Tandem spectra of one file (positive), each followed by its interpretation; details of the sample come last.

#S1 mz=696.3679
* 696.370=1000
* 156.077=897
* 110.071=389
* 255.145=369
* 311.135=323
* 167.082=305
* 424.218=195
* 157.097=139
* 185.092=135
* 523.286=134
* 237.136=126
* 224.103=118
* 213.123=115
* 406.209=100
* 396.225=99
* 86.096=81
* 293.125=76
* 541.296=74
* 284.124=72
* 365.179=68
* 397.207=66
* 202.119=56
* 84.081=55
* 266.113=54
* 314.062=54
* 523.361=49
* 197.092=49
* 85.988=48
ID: Tentative composition C30H50N9O10+. (p = 0.58). Eluted at 168 s.
Annotated peaks: 84.081: C5H10N+; 85.988: C2NO3+; 86.096: C5H12N+; 110.071: C5H8N3+; 156.077: C6H10N3O2+; 157.097: C7H13N2O2+; 167.082: C8H11N2O2+; 185.092: C8H13N2O3+; 197.092: C9H13N2O3+; 202.119: C8H16N3O3+; 213.123: C10H17N2O3+; 224.103: C10H14N3O3+; 237.136: C13H19NO3+•; 255.145: C11H19N4O3+; 266.113: C12H16N3O4+; 284.124: C12H18N3O5+; 293.125: C13H17N4O4+; 365.179: C12H25N6O7+; 406.209: C19H28N5O5+; 523.361: C26H47N6O5+; 696.370: C30H50N9O10+ precursor

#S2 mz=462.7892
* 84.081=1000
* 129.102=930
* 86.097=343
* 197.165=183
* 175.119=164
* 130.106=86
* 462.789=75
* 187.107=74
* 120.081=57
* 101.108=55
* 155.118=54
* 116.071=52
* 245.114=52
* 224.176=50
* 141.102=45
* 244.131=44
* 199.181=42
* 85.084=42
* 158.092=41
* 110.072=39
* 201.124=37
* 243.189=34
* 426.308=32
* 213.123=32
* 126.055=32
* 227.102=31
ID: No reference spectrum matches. No confident formula. By mass alone: 155.118 C8H15N2O+, 129.102 C6H13N2O+, 120.081 C8H10N+, 116.071 C5H10NO2+, 101.108 C5H13N2+, 86.097 C5H12N+, 84.081 C5H10N+. Eluted at 172 s.

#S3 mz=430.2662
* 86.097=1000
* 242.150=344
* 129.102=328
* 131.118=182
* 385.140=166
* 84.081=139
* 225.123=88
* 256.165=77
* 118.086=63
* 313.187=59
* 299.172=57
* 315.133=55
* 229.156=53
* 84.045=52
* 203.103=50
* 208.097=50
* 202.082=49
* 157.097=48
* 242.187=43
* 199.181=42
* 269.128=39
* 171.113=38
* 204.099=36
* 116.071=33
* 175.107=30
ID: Tentative composition C19H36N5O6+. This ion alone may not settle the call. (p = 0.64). Eluted at 179 s.
Annotated peaks: 84.045: C4H6NO+; 84.081: C5H10N+; 86.097: C5H12N+; 118.086: C5H12NO2+; 129.102: C6H13N2O+; 131.118: C6H15N2O+; 157.097: C7H13N2O2+; 199.181: C11H23N2O+; 202.082: C7H12N3O4+; 203.103: C8H15N2O4+; 208.097: C11H14NO3+; 225.123: C11H17N2O3+; 242.150: C11H20N3O3+; 242.187: C12H24N3O2+; 256.165: C12H22N3O3+; 299.172: C13H23N4O4+; 313.187: C14H25N4O4+

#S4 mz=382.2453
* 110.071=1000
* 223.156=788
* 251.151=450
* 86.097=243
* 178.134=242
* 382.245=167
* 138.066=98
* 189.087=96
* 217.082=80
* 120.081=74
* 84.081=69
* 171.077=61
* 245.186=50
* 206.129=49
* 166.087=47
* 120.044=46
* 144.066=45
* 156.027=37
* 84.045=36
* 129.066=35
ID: Tentatively CCC(C)C(N)C(=O)NC(Cc1cnc[nH]1)C(=O)NC(CC(C)C)C(=O)O or a related isomer (C18H31N5O4, [M+H]+). (p = 0.52). Eluted at 181 s.
Annotated peaks: 84.081: C5H10N+; 86.097: C5H12N+; 110.071: C5H8N3+; 120.044: C7H6NO+; 120.081: C8H10N+; 138.066: C6H8N3O+; 144.066: C6H10NO3+; 166.087: C9H12NO2+; 171.077: C7H11N2O3+; 178.134: C10H16N3+; 189.087: C7H13N2O4+; 206.129: C11H16N3O+; 223.156: C11H19N4O+; 245.186: C12H25N2O3+; 251.151: C12H19N4O2+; 382.245: C18H32N5O4+ precursor
Chance of each structure for C18H31N5O4 [M+H]+: CC(C)CC(N)C(=O)NC(Cc1cnc[nH]1)C(=O)NC(CC(C)C)C(=O)O (15%); CCC(C)C(NC(=O)C(Cc1cnc[nH]1)NC(=O)C(N)CC(C)C)C(=O)O (9%); CCC(C)C(N)C(=O)NC(Cc1cnc[nH]1)C(=O)NC(CC(C)C)C(=O)O (5%); CCC(C)C(N)C(=O)NC(Cc1cnc[nH]1)C(=O)NC(C(=O)O)C(C)CC (4%); none of these (67%)

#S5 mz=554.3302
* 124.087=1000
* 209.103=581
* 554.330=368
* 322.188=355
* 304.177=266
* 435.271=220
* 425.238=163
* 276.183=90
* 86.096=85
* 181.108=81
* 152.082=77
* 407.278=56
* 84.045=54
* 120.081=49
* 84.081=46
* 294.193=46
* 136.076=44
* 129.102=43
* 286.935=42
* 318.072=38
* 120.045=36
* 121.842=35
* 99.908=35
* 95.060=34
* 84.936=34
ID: Ion C25H44N7O7+, likely [M+H]+ of C25H43N7O7; structure open. (p = 0.75). Eluted at 181 s.
Annotated peaks: 84.045: C4H6NO+; 84.081: C5H10N+; 86.096: C5H12N+; 120.081: C8H10N+; 124.087: C6H10N3+; 129.102: C6H13N2O+; 136.076: C8H10NO+; 152.082: C7H10N3O+; 181.108: C8H13N4O+; 209.103: C9H13N4O2+; 294.193: C14H24N5O2+; 304.177: C15H22N5O2+; 322.188: C15H24N5O3+; 425.238: C18H31N7O5+•; 435.271: C21H35N6O4+; 554.330: C25H44N7O7+ precursor

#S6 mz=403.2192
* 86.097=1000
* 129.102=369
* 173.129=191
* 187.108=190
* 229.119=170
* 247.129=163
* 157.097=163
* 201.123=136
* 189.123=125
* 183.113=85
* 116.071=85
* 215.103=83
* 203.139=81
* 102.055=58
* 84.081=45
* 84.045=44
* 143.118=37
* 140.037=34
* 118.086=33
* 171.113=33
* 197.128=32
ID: Ion C17H31N4O7+, likely [M+H]+ of C17H30N4O7; structure open. (p = 0.78). Eluted at 184 s.
Annotated peaks: 84.045: C4H6NO+; 84.081: C5H10N+; 86.097: C5H12N+; 102.055: C4H8NO2+; 116.071: C5H10NO2+; 129.102: C6H13N2O+; 157.097: C7H13N2O2+; 173.129: C8H17N2O2+; 183.113: C9H15N2O2+; 187.108: C8H15N2O3+; 189.123: C8H17N2O3+; 201.123: C9H17N2O3+; 203.139: C9H19N2O3+; 215.103: C9H15N2O4+; 229.119: C10H17N2O4+; 247.129: C10H19N2O5+

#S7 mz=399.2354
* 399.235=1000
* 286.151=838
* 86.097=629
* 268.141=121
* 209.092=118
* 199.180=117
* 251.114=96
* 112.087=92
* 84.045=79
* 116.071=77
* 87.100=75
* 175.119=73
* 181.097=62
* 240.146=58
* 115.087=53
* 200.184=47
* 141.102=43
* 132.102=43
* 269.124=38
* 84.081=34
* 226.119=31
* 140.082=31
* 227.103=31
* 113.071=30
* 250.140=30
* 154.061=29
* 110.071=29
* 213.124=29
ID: Tentatively leucylglutamylarginine, CC(C)CC(N)C(=O)NC(CCC(=O)O)C(=O)NC(CCCN=C(N)N)C(=O)O or a related isomer (C17H32N6O6, [M+H-H2O]+). (p = 0.50). Eluted at 189 s.
Annotated peaks: 84.045: C4H6NO+; 84.081: C5H10N+; 86.097: C5H12N+; 112.087: C5H10N3+; 115.087: C5H11N2O+; 116.071: C5H10NO2+; 132.102: C6H14NO2+; 141.102: C7H13N2O+; 175.119: C6H15N4O2+; 181.097: C9H13N2O2+; 199.180: C11H23N2O+; 209.092: C10H13N2O3+; 240.146: C10H18N5O2+; 251.114: C11H15N4O3+; 268.141: C11H18N5O3+; 286.151: C11H20N5O4+; 399.235: C17H31N6O5+ precursor

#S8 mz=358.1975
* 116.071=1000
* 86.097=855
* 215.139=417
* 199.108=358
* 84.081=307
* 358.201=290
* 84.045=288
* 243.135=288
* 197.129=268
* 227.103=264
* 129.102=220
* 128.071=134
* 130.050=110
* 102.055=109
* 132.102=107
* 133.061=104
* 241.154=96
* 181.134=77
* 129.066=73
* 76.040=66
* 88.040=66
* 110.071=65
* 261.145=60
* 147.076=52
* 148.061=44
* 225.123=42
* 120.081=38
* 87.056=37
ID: Tentatively Glu-Leu-Pro, CC(C)CC(NC(=O)C(N)CCC(=O)O)C(=O)N1CCCC1C(=O)O or a related isomer (C16H27N3O6, [M+H]+). (p = 0.51). Eluted at 191 s.
Annotated peaks: 76.040: C2H6NO2+; 84.045: C4H6NO+; 84.081: C5H10N+; 86.097: C5H12N+; 88.040: C3H6NO2+; 102.055: C4H8NO2+; 110.071: C5H8N3+; 116.071: C5H10NO2+; 128.071: C6H10NO2+; 129.066: C5H9N2O2+; 129.102: C6H13N2O+; 130.050: C5H8NO3+; 132.102: C6H14NO2+; 133.061: C4H9N2O3+; 147.076: C5H11N2O3+; 148.061: C5H10NO4+; 181.134: C10H17N2O+; 197.129: C10H17N2O2+; 199.108: C9H15N2O3+; 215.139: C10H19N2O3+; 225.123: C11H17N2O3+; 227.103: C10H15N2O4+; 241.154: C12H21N2O3+; 243.135: C11H19N2O4+; 261.145: C11H21N2O5+; 358.201: C16H28N3O6+ precursor
Chance of each structure for C16H27N3O6 [M+H]+: Glu-Leu-Pro, CC(C)CC(NC(=O)C(N)CCC(=O)O)C(=O)N1CCCC1C(=O)O (27%); Glu-Ile-Pro, CCC(C)C(NC(=O)C(N)CCC(=O)O)C(=O)N1CCCC1C(=O)O (12%); none of these (61%)

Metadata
Species named by the depositors: Coral
MS platform: Q Exactive
Project: Coral Organelles
Keywords: Coral, non-targted metabolomics
